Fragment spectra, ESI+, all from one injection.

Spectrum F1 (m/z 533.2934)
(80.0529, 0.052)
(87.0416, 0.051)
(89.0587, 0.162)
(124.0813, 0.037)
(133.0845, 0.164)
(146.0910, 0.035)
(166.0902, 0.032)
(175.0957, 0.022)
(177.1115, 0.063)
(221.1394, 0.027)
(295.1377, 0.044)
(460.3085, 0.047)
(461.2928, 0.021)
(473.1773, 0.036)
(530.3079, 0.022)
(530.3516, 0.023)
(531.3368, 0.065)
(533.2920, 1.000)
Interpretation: Tentative composition C24H46NaO11+. The call may need more than this one scan. Retention time: 184 s.

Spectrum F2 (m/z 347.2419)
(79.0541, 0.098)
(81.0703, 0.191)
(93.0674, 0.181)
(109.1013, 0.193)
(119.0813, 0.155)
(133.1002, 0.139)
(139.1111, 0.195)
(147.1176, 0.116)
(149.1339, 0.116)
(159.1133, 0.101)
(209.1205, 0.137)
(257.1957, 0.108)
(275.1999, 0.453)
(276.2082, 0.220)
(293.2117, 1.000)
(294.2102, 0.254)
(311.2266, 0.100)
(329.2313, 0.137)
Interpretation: Tentative composition C18H35O6+. Retention time: 185 s.

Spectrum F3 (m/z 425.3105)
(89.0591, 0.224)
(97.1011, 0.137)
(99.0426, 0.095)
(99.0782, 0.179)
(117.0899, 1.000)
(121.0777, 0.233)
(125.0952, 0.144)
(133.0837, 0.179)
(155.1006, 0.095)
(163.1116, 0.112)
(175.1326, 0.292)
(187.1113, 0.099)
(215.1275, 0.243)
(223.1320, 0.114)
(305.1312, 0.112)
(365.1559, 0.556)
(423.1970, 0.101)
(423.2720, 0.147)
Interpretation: [M+H]+ of C21H44O8; best candidate, uncertain: PPG (7), CC(O)COC(C)COC(C)COC(C)COC(C)COC(C)COC(C)CO. Class: Organooxygen compounds. Retention time: 185 s.
Peak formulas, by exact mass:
m/z 89.0591 C4H9O2+
m/z 97.1011 C7H13+
m/z 99.0426 C5H7O2+
m/z 117.0899 C6H13O2+
m/z 125.0952 C8H13O+
m/z 163.1116 C11H15O+
m/z 175.1326 C9H19O3+
m/z 187.1113 C13H15O+
m/z 223.1320 C13H19O3+
Candidates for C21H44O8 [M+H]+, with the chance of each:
PPG (7), CC(O)COC(C)COC(C)COC(C)COC(C)COC(C)COC(C)CO (51%)
CC(O)COCC(C)OCC(C)OCC(C)OCC(C)OCC(C)OCC(C)O (10%)
something else (39%)

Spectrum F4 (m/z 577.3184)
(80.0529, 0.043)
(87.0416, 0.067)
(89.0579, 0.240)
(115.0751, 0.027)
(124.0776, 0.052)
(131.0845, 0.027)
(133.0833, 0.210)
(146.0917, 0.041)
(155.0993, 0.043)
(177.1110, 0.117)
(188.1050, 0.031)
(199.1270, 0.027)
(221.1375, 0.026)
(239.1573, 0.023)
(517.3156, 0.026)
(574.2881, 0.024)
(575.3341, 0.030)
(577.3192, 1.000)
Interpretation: Small ions: 146.0917 C5H12N3O2+, 131.0845 C10H11+, 115.0751 C6H11O2+. Candidate ion formulas, none certain: C24H45N6O10+ (64% of fragment height). Retention time: 186 s.

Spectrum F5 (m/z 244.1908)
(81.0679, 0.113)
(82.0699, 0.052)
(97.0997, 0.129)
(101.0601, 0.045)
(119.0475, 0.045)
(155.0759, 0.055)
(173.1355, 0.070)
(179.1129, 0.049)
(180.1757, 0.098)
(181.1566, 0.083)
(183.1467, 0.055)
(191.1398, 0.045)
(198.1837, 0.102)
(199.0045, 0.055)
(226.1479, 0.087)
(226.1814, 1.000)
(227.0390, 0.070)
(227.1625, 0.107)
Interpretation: [M+H]+ of C13H25NO3; a weak lead is N-Undecanoylglycine, CCCCCCCCCCC(=O)NCC(=O)O or something close to it. Retention time: 187 s.

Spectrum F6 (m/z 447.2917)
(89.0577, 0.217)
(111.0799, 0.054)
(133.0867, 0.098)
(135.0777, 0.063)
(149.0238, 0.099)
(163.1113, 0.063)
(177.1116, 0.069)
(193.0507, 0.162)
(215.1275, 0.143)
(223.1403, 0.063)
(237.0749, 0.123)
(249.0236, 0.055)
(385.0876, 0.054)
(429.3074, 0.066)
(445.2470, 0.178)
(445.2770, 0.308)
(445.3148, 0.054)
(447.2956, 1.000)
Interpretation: Small ions: 111.0799 C7H11O+. Retention time: 187 s.

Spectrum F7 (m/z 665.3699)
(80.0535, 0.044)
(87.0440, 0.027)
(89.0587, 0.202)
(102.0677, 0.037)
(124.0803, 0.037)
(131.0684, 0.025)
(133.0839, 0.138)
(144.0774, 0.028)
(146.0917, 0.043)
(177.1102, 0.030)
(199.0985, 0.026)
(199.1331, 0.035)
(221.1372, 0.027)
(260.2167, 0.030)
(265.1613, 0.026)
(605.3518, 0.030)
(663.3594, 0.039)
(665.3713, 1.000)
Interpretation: Small ions: 146.0917 C5H12N3O2+, 89.0587 C4H9O2+, 87.0440 C4H7O2+. Commonly read as 89.0587 (polyethylene glycol unit), though other structures fit. Retention time: 188 s.

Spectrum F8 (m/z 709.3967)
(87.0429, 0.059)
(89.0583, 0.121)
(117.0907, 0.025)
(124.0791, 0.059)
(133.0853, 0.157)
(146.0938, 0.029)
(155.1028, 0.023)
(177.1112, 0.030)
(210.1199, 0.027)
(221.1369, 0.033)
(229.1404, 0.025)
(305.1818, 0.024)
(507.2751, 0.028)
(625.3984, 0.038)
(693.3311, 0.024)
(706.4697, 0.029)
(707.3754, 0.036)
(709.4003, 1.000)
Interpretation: Small ions: 133.0853 C6H13O3+, 117.0907 C6H13O2+. Commonly read as 133.0853 (polyethylene glycol unit), though other structures fit. Retention time: 189 s.

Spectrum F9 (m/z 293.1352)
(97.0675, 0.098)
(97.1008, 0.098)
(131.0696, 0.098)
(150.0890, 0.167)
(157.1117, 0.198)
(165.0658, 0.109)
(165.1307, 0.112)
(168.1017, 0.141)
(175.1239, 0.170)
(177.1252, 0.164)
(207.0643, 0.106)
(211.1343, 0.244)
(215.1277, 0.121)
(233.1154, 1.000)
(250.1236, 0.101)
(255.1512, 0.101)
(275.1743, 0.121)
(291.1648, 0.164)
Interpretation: Small ions: 131.0696 C6H11O3+, 97.1008 C7H13+. Retention time: 190 s.

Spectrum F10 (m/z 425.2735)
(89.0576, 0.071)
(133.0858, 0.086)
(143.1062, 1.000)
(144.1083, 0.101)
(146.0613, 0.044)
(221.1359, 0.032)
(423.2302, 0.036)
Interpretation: Tentative composition C20H41O9+. Retention time: 191 s.
Peak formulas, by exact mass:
m/z 133.0858 C6H13O3+
m/z 143.1062 C8H15O2+

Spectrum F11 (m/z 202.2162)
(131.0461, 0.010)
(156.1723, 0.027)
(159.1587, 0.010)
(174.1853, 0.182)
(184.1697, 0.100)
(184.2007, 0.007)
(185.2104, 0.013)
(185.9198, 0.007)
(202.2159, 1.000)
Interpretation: Tentative composition C12H28NO+. The call may need more than this one scan. Retention time: 198 s.

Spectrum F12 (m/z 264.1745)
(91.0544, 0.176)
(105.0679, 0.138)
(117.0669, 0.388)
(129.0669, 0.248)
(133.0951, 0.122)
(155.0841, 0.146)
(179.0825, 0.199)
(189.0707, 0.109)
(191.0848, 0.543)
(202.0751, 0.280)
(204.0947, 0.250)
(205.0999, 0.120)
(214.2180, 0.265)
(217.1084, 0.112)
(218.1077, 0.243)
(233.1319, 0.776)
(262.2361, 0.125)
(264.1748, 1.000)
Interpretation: Losses from the precursor: CH5N to 233.1319. Small ions: 155.0841 C12H11+. Retention time: 199 s.

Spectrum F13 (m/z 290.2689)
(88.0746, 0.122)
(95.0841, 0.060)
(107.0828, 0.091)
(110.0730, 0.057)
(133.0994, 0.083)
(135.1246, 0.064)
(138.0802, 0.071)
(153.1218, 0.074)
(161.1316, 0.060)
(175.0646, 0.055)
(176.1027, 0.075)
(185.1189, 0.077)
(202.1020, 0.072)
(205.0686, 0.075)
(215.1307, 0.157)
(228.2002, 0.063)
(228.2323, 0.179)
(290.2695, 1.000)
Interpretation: Small ions: 88.0746 C4H10NO+. Retention time: 200 s.

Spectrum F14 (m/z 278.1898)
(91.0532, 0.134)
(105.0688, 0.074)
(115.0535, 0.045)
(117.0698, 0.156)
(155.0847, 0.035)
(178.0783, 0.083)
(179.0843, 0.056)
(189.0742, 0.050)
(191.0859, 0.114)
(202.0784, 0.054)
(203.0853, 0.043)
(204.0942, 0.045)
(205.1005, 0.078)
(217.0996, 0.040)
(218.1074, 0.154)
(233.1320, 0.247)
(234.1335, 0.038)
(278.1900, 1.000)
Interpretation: Ion formula C20H24N+; adduct and structure open. Retention time: 200 s.

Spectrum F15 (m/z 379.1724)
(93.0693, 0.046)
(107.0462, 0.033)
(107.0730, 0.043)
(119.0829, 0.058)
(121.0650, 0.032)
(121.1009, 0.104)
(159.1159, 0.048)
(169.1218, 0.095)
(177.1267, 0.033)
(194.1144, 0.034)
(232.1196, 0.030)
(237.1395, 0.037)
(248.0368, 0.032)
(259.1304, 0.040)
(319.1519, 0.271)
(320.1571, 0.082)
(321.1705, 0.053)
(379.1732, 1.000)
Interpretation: Small ions: 159.1159 C12H15+, 93.0693 C7H9+. Retention time: 202 s.

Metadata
Organism: Homo sapiens
MS platform: maXis
Preparation in this study: Fecal samples extracted with ethanol; C18 reversed-phase UPLC on a Bruker maXis Impact, positive-mode LC-MS/MS.
Study design: Fecal samples from American Gut Project participants, a subset chosen for high or low plant consumption.
Extract: ethanol
Method: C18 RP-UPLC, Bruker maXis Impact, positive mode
Material: feces
Title: AGP high/low plant consumption subset
Tags: fecal, human
